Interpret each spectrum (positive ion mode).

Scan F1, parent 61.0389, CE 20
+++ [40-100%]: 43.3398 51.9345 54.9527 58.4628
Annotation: Composition CH5N2O+; not identified further. A better scan would help confirm this. Much of the strong signal is not assigned to this ion. RT = 27.8 min

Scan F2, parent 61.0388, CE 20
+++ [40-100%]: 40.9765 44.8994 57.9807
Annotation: Composition CH5N2O+; not identified further. A better scan would help confirm this. Much of the strong signal is not assigned to this ion. RT = 28.0 min

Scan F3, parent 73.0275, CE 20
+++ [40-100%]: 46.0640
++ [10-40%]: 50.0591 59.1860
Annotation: Tentative composition C3H5O2+. May be an in-source fragment. Much of the strong signal is not assigned to this ion. RT = 27.8 min

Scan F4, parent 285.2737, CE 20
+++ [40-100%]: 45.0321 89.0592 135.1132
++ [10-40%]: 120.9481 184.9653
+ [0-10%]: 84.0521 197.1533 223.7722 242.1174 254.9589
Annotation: Tentative composition C18H37O2+. A better scan would help confirm this. The spectrum may be mixed. RT = 27.9 min.
Possible structures for C18H36O2 [M+H]+ (probability): 19% stearic acid, CCCCCCCCCCCCCCCCCC(=O)O | 81% something else

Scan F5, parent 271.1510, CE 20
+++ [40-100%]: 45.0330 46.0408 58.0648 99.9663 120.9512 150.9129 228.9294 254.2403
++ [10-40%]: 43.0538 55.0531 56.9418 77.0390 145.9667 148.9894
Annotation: Small ions: 58.0648 C3H8N+, 55.0531 C4H7+, 45.0330 C2H5O+, 43.0538 C3H7+. No confident formula. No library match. RT = 28.0 min

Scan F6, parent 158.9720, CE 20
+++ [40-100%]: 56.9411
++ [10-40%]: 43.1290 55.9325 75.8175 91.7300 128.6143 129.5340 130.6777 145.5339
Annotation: Probably not a sample metabolite as such: iron adduct ion, FeC4H7O3+. A better scan would help confirm this. RT = 27.9 min

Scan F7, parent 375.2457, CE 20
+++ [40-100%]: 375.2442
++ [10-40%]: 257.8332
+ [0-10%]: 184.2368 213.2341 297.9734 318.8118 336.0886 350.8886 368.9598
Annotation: Tentative composition C21H36NaO4+. Another ion of the same compound would help confirm this. RT = 27.9 min

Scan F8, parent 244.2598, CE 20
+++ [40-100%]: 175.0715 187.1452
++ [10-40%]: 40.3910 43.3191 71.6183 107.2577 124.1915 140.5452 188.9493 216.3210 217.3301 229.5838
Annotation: Tentative composition C15H34NO+. A better scan would help confirm this. Much of the strong signal is not assigned to this ion. RT = 27.8 min

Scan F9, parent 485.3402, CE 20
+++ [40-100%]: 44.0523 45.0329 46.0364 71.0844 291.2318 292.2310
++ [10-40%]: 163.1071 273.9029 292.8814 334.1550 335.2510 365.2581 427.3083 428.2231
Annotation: Small ions: 71.0844 C5H11+, 45.0329 C2H5O+. No confident formula. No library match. RT = 27.9 min

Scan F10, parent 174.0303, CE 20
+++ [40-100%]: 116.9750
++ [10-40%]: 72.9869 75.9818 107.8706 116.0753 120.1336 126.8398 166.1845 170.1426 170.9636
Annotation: Reads as inorganic or metal-containing ion. RT = 27.9 min

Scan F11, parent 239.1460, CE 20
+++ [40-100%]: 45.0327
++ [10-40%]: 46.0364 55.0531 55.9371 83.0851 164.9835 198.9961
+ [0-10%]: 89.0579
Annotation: C10H23O6+; most likely C10H22O6 as [M+H]+. No structure assigned. Class: Organooxygen compounds. A better scan would help confirm this. RT = 27.9 min.
Possible structures for C10H22O6 [M+H]+ (probability): 26% pentaethylene glycol, OCCOCCOCCOCCOCCO | 74% something else

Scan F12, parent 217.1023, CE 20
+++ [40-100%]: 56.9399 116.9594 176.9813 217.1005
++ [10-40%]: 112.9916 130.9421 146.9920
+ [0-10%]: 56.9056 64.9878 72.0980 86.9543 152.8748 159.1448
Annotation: Reads as inorganic or metal-containing ion. A better scan would help confirm this. RT = 27.9 min

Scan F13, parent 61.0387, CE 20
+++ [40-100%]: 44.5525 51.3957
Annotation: Composition CH5N2O+; not identified further. A better scan would help confirm this. Much of the strong signal is not assigned to this ion. RT = 27.8 min

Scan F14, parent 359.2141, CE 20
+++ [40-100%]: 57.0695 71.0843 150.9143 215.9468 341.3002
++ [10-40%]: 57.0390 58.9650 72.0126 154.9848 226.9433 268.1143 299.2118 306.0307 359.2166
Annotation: Tentative composition C20H32NaO4+. A better scan would help confirm this. Much of the strong signal is not assigned to this ion. RT = 27.8 min

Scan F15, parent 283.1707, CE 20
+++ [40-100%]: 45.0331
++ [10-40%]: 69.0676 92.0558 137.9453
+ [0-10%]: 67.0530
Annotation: Small ions: 69.0676 C5H9+, 45.0331 C2H5O+. Tentative formulas, best first: C19H23O2+ (46% of fragment height); C16H27O2S+ (46% of fragment height). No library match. The spectrum may be mixed. RT = 28.0 min

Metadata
Species: Homo sapiens
Instrument: Bruker TIMS tof MS
Material: urine
Extract: FASP filtrate
Sample metadata: factor: Metabolite peak Area; sample source: Urine; chromatography: Reversed phase; Bruker Intensity Solo 1.8 C18-2 (2.1 × 100 mm 1.8 μm 90 Å)
Project: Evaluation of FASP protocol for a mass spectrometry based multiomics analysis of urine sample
